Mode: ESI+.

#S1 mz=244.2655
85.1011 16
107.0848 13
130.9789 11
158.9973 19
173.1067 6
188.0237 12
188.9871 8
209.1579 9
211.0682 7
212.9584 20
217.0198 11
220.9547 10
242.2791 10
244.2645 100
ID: Best ion formula, uncertain: C15H34NO+. A better scan would help confirm this. It comes off at 3.0 min.

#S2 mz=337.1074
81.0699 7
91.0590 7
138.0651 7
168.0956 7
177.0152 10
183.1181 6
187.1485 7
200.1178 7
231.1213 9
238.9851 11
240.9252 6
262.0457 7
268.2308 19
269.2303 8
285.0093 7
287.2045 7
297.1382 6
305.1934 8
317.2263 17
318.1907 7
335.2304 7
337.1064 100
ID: Best ion formula, uncertain: C18H18NaO5+. This ion alone may not settle the call. It comes off at 3.1 min.

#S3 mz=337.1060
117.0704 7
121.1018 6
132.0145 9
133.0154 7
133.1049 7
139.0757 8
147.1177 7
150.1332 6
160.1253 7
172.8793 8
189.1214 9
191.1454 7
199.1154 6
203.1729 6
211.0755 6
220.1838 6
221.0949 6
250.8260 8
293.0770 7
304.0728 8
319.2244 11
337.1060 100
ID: Best ion formula, uncertain: C18H18NaO5+. This ion alone may not settle the call. It comes off at 2.8 min.

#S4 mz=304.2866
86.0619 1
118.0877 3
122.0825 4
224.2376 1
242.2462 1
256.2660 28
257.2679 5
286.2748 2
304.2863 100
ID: Tentatively N,N-bis(2-hydroxyethyl)tridecan-1-amine oxide, CCCCCCCCCCCCC[N+]([O-])(CCO)CCO or a related isomer (C17H37NO3, [M+H]+). Class: Organonitrogen compounds. Estimated probability 0.52. It comes off at 3.2 min.
Assigned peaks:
  118.0877: C5H12NO2+ (loss of C12H26O)
  122.0825: C4H12NO3+ (loss of C13H26)
  256.2660: C16H34NO+ (loss of CH4O2)
  286.2748: C17H36NO2+ (loss of H2O)
  304.2863: C17H38NO3+ precursor
Candidates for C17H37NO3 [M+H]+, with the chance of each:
  N,N-bis(2-hydroxyethyl)tridecan-1-amine oxide, CCCCCCCCCCCCC[N+]([O-])(CCO)CCO 40%
  not listed 60%

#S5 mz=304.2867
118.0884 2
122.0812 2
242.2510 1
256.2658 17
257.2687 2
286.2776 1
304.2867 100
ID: Tentatively N,N-bis(2-hydroxyethyl)tridecan-1-amine oxide, CCCCCCCCCCCCC[N+]([O-])(CCO)CCO or a related isomer (C17H37NO3, [M+H]+). Class: Organonitrogen compounds. Estimated probability 0.52. It comes off at 3.2 min.
Assigned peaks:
  118.0884: C5H12NO2+ (loss of C12H26O)
  122.0812: C4H12NO3+ (loss of C13H26)
  256.2658: C16H34NO+ (loss of CH4O2)
  286.2776: C17H36NO2+ (loss of H2O)
  304.2867: C17H38NO3+ precursor
Candidates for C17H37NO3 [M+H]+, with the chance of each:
  N,N-bis(2-hydroxyethyl)tridecan-1-amine oxide, CCCCCCCCCCCCC[N+]([O-])(CCO)CCO 40%
  not listed 60%

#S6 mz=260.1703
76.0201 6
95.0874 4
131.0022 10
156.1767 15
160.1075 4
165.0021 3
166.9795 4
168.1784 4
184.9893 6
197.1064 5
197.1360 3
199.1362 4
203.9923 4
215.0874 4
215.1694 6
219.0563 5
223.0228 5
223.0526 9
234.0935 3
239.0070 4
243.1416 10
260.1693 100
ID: Best ion formula, uncertain: C13H26NO2S+. A better scan would help confirm this. It comes off at 2.9 min.

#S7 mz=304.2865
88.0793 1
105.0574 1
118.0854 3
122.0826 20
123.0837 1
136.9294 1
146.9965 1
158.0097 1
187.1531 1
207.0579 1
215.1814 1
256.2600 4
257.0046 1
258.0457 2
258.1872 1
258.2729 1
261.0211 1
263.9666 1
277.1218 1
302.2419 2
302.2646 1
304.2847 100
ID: Best ion formula, uncertain: C17H38NO3+. Estimated probability 0.53. It comes off at 3.1 min.
Assigned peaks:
  118.0854: C5H12NO2+ (loss of C12H26O)
  122.0826: C4H12NO3+ (loss of C13H26)
  304.2847: C17H38NO3+ precursor

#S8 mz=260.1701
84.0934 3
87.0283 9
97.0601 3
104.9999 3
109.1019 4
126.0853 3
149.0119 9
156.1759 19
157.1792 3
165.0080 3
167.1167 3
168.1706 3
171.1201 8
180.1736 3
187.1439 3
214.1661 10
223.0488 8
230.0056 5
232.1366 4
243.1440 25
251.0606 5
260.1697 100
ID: Best ion formula, uncertain: C13H26NO2S+. A better scan would help confirm this. Estimated probability 0.77. It comes off at 2.9 min.
Assigned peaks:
  87.0283: C4H7S+ (loss of C9H19NO2)
  104.9999: C3H5O2S+ (loss of C10H21N)
  109.1019: C8H13+ (loss of C5H13NO2S)
  156.1759: C10H22N+ (loss of C3H4O2S)
  171.1201: C10H19S+ (loss of C3H7NO2)
  214.1661: C12H24NS+ (loss of CH2O2)
  232.1366: C11H22NO2S+ (loss of C2H4)
  243.1440: C13H23O2S+ (loss of NH3)
  260.1697: C13H26NO2S+ precursor
Candidates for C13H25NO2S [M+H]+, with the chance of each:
  2-nonyl-1,3-thiazolidine-4-carboxylic acid, CCCCCCCCCC1NC(C(=O)O)CS1 11%
  not listed 89%

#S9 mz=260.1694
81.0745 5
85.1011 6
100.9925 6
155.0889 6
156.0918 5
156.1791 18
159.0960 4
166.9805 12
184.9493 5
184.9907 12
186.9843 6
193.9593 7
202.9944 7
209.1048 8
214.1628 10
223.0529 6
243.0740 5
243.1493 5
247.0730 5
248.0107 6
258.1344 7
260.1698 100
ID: Best ion formula, uncertain: C13H26NO2S+. A better scan would help confirm this. It comes off at 2.9 min.

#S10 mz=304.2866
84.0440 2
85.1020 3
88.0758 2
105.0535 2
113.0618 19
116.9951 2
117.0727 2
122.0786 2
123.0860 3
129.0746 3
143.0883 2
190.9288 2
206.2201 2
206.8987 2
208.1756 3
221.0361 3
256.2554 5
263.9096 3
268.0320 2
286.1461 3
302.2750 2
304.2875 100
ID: Best ion formula, uncertain: C17H38NO3+. A better scan would help confirm this. It comes off at 3.1 min.

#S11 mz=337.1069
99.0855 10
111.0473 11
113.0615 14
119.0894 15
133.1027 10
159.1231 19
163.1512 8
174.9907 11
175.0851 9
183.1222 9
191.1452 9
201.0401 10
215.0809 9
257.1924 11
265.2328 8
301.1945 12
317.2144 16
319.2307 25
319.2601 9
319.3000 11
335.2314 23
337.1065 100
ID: Best ion formula, uncertain: C18H18NaO5+. This ion alone may not settle the call. Much of the strong signal is not assigned to this ion. It comes off at 2.9 min.

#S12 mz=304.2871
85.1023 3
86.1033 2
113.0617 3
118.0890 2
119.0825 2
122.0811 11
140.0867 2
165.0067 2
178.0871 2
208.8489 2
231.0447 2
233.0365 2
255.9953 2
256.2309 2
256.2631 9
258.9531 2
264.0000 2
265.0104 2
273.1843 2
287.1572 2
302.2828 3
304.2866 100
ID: Best ion formula, uncertain: C17H38NO3+. It comes off at 3.1 min.

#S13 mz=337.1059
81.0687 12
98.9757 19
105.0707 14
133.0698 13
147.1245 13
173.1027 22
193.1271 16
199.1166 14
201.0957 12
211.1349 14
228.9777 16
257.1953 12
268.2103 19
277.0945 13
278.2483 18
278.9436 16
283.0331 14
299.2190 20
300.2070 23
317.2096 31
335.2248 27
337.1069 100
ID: Best ion formula, uncertain: C18H18NaO5+. This ion alone may not settle the call. Much of the strong signal is not assigned to this ion. It comes off at 3.1 min.

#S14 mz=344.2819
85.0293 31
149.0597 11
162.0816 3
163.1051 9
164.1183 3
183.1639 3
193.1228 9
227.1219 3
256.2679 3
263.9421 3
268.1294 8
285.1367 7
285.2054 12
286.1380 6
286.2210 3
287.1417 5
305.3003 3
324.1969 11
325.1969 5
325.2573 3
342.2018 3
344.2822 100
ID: Best ion formula, uncertain: C19H38NO4+. It comes off at 3.2 min.

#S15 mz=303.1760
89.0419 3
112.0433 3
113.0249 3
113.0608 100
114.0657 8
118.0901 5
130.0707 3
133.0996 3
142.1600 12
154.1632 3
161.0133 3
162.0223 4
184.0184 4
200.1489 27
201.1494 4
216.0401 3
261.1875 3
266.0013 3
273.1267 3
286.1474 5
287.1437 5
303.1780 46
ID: Tentative formulas, best first: C14H27N2O3S+ 0.55. If right, neutral C14H26N2O3S, [M+H]+. If C14H27N2O3S+: fragment formulas: 287.1437 C13H23N2O3S+, 286.1474 C14H24NO3S+, 200.1489 C11H22NS+, 142.1600 C9H20N+, 113.0608 C6H9O2+. It comes off at 3.0 min.

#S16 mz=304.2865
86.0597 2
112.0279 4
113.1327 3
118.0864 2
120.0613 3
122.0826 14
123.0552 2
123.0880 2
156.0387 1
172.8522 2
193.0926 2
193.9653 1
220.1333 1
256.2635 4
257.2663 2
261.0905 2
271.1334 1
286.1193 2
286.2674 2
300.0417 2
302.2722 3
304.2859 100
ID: Best ion formula, uncertain: C17H38NO3+. A better scan would help confirm this. It comes off at 3.1 min.

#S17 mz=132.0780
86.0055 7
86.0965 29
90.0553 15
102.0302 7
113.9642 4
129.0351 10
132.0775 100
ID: Best ion formula, uncertain: C4H10N3O2+. A better scan would help confirm this. It comes off at 2.9 min.

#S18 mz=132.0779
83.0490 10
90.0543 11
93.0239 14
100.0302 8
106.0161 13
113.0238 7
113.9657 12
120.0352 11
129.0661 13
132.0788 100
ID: Best ion formula, uncertain: C4H10N3O2+. A better scan would help confirm this. It comes off at 2.9 min.

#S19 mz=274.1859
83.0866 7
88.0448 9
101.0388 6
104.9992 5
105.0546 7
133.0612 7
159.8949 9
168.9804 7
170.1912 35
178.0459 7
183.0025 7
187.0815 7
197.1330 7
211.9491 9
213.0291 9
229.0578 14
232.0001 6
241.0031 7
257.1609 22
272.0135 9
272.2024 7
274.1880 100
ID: Neutral losses: NH3 to 257.1609. Fragments with one fitting formula: 170.1912 C11H24N+, 83.0866 C6H11+. It comes off at 3.1 min.

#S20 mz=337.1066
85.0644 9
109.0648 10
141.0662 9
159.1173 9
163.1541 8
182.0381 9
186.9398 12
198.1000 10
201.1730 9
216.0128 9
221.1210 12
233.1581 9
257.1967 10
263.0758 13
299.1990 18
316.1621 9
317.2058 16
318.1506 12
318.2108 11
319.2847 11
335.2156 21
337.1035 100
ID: Best ion formula, uncertain: C18H18NaO5+. This ion alone may not settle the call. It comes off at 2.8 min.

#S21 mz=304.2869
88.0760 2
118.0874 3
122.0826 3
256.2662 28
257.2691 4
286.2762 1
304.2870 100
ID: Tentatively N,N-bis(2-hydroxyethyl)tridecan-1-amine oxide, CCCCCCCCCCCCC[N+]([O-])(CCO)CCO or a related isomer (C17H37NO3, [M+H]+). Class: Organonitrogen compounds. Estimated probability 0.52. It comes off at 3.2 min.
Assigned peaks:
  88.0760: C4H10NO+
  118.0874: C5H12NO2+ (loss of C12H26O)
  122.0826: C4H12NO3+ (loss of C13H26)
  256.2662: C16H34NO+ (loss of CH4O2)
  286.2762: C17H36NO2+ (loss of H2O)
  304.2870: C17H38NO3+ precursor
Candidates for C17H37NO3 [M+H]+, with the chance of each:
  N,N-bis(2-hydroxyethyl)tridecan-1-amine oxide, CCCCCCCCCCCCC[N+]([O-])(CCO)CCO 40%
  not listed 60%

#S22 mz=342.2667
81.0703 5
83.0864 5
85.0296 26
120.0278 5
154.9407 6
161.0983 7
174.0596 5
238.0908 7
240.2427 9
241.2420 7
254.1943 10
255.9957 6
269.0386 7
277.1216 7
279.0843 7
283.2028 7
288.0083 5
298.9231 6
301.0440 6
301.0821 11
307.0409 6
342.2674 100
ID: Best ion formula, uncertain: C19H36NO4+. A better scan would help confirm this. It comes off at 3.0 min.

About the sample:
Organism or sample type: Mus musculus
Mass spectrometer: maXis
Material: brain
Treatment: saline, Streptococcus
Title: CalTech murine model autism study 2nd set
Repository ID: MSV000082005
